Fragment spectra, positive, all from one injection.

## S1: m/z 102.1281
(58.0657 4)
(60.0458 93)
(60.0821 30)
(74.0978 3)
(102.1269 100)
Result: Tentative composition C6H16N+. Eluted at 0.1 min.

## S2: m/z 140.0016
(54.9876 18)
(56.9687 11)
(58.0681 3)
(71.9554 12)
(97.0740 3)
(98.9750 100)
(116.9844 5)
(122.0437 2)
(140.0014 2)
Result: Reads as inorganic or metal-containing ion. Eluted at 0.1 min.

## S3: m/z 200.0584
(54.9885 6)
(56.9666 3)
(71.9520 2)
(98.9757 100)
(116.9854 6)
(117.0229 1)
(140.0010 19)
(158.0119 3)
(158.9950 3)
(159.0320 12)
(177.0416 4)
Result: Reads as calcium adduct ion (CaC7H14NO3+). Eluted at 0.1 min.

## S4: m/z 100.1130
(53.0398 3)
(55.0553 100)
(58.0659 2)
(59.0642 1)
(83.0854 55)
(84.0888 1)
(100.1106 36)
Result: Neutral losses: NH3 to 83.0854, C2H7N to 55.0553. Small ions: 83.0854 C6H11+. Eluted at 0.2 min.

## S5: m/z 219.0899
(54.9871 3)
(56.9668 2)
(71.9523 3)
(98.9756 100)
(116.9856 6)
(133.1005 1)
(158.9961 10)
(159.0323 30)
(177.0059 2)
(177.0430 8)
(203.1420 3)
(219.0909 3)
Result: Reads as metal adduct ion. Eluted at 0.2 min.

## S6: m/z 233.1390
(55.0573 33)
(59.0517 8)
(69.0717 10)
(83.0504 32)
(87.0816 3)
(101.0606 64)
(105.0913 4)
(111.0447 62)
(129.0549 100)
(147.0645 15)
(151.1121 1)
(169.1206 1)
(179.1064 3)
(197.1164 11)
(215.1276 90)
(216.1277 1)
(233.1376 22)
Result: Tentatively neopentyl glycol adipate, CC(C)(CO)COC(=O)CCCCC(=O)O (C11H20O5, [M+H]+). Class: Hydroxy acids and derivatives. Eluted at 0.4 min.
Ranked candidates for C11H20O5 [M+H]+: neopentyl glycol adipate, CC(C)(CO)COC(=O)CCCCC(=O)O, p=50%; 6-(3-hydroxypentoxy)-6-oxohexanoic acid, CCC(O)CCOC(=O)CCCCC(=O)O, p=4%; not listed, p=46%
Fragment ions: m/z 233.1376 C11H21O5+ (precursor); m/z 215.1276 C11H19O4+; m/z 197.1164 C11H17O3+; m/z 147.0645 C6H11O4+; m/z 129.0549 C6H9O3+; m/z 111.0447 C6H7O2+; m/z 105.0913 C5H13O2+; m/z 101.0606 C5H9O2+

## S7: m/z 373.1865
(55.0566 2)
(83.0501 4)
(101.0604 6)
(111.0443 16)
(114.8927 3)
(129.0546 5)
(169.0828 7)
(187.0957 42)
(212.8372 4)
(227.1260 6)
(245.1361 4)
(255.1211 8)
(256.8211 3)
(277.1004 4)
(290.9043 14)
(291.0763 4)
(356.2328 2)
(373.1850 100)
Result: Possibly a dimer of the ion at 187.0957. Small ions: 111.0443 C6H7O2+, 101.0604 C5H9O2+, 83.0501 C5H7O+. Eluted at 0.4 min.

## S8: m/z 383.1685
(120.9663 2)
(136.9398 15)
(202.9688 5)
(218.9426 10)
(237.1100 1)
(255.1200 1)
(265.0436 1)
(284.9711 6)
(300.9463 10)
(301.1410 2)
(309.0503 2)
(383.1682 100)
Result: The ion is C17H28NaO8+. Another ion of the same compound would help confirm this. Eluted at 0.4 min.

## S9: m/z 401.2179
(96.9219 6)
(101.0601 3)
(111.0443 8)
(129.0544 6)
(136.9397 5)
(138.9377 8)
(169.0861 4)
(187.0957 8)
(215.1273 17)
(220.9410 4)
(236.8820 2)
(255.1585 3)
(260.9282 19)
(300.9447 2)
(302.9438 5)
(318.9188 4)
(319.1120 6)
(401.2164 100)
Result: Ion C20H33O8+, likely [M+H]+ of C20H32O8; structure open. Eluted at 0.4 min.

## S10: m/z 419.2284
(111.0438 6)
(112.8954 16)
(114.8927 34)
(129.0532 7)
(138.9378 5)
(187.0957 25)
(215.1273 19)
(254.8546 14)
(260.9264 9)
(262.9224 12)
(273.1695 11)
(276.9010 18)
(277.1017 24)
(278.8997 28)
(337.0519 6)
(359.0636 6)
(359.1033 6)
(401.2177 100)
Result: Neutral losses: H2O to 401.2177, C6H10O4 to 273.1695. Eluted at 0.4 min.

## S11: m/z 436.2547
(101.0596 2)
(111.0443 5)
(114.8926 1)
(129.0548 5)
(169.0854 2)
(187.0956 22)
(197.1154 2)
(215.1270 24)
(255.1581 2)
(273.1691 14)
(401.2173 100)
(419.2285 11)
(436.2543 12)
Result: Neutral losses: NH3 to 419.2285, H2O + NH3 to 401.2173. Ranked ion formulas (unconfirmed): C20H38NO9+, score 0.71. If right, neutral C20H34O9, [M+NH4]+. Assuming C20H38NO9+: fragment formulas: 419.2285 C20H35O9+, 401.2173 C20H33O8+, 273.1691 C14H25O5+, 215.1270 C11H19O4+, 187.0956 C9H15O4+, 129.0548 C6H9O3+, 111.0443 C6H7O2+. Eluted at 0.4 min.

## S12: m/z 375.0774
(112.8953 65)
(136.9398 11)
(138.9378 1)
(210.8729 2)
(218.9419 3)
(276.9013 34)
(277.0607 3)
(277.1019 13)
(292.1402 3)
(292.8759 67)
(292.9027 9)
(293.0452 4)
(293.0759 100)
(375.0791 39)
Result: Reads as inorganic or metal-containing ion. Eluted at 0.4 min.

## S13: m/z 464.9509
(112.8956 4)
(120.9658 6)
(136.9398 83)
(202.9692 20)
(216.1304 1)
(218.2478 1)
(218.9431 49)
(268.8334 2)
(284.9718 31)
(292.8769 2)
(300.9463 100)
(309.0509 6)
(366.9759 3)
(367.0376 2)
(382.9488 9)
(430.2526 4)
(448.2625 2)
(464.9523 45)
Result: Reads as inorganic or metal-containing ion. Eluted at 0.4 min.

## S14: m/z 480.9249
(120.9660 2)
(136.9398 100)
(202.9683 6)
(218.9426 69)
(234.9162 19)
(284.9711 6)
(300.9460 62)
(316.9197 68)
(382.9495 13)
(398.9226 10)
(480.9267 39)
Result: Reads as inorganic or metal-containing ion. Eluted at 0.4 min.

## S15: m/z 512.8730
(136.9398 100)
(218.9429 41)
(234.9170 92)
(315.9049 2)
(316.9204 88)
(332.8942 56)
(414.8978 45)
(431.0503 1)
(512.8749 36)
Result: Reads as inorganic or metal-containing ion. Eluted at 0.4 min.

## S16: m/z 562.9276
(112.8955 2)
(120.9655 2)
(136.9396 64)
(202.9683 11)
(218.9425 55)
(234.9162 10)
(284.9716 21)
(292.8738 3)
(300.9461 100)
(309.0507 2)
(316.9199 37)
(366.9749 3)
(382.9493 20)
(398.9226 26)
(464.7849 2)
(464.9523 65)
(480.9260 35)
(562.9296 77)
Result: Reads as inorganic or metal-containing ion. Eluted at 0.4 min.

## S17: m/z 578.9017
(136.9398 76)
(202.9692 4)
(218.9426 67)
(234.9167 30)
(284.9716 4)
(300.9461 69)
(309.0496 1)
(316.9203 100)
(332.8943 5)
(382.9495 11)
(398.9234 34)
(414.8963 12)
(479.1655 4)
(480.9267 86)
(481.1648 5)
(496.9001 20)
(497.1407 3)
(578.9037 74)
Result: Reads as inorganic or metal-containing ion. Eluted at 0.4 min.

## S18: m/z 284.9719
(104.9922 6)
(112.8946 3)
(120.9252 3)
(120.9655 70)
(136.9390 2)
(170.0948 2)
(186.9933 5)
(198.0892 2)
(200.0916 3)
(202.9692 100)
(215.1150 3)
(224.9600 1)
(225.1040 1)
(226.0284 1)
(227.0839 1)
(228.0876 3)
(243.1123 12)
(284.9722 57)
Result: Reads as salt cluster ion (C6H9O6Na3K+). Eluted at 0.4 min.

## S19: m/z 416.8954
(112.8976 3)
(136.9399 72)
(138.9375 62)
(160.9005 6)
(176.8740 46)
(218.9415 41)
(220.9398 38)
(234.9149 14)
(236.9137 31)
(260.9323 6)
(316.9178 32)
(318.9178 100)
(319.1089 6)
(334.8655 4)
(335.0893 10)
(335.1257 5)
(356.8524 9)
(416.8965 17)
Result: Reads as inorganic or metal-containing ion. Eluted at 0.5 min.

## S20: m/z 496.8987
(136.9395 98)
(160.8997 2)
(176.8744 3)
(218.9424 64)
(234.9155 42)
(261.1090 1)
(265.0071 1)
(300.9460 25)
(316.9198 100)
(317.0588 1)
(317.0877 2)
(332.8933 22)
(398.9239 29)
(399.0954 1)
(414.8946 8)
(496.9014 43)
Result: Reads as inorganic or metal-containing ion. Eluted at 0.5 min.

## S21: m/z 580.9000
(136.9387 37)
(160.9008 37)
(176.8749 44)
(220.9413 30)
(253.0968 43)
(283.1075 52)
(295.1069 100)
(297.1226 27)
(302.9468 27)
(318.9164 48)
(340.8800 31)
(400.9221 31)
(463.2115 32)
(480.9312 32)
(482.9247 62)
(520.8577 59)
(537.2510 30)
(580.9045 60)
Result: Reads as inorganic or metal-containing ion. Eluted at 0.5 min.

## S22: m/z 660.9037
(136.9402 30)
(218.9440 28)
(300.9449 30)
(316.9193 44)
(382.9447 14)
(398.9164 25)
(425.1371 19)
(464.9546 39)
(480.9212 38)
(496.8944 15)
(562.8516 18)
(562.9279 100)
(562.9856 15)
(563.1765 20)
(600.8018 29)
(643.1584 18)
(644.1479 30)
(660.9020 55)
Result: Reads as inorganic or metal-containing ion. Eluted at 0.5 min.

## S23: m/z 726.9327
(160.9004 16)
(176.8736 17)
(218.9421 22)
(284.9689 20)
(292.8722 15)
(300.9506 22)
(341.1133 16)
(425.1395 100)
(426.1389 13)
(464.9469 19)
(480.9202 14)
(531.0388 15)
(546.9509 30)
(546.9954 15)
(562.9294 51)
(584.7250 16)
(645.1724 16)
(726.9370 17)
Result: Reads as salt cluster ion (C14H24O18PNa6K2+). This scan alone may not settle the call. Eluted at 0.5 min.

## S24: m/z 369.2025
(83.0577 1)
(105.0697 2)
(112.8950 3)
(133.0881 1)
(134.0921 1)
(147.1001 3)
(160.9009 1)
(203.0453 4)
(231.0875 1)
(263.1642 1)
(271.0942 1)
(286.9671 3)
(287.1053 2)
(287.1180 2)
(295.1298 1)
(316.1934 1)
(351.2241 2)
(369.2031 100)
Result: Tentative composition C21H30NaO4+. Eluted at 0.5 min.

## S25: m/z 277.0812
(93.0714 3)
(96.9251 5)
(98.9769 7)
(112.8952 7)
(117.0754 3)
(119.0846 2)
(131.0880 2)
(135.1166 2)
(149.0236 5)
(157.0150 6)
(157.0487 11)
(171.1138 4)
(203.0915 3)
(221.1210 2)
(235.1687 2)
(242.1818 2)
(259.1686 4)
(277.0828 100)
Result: Unassigned. Eluted at 0.5 min.

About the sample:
Species: Homo sapiens
Preparation in this study: Serum lipid extraction.
Study design: Serum lipidomics of patients with secondary progressive multiple sclerosis (SPMS) compared with benign multiple sclerosis (BMS). The aim is to find lipid biomarkers that distinguish SPMS from BMS. Pooled plasma, lipid standards and experiment pool runs serve as controls.
Material: serum
Method: LC-QTOF positive mode
Clinical group: benign multiple sclerosis
Dataset: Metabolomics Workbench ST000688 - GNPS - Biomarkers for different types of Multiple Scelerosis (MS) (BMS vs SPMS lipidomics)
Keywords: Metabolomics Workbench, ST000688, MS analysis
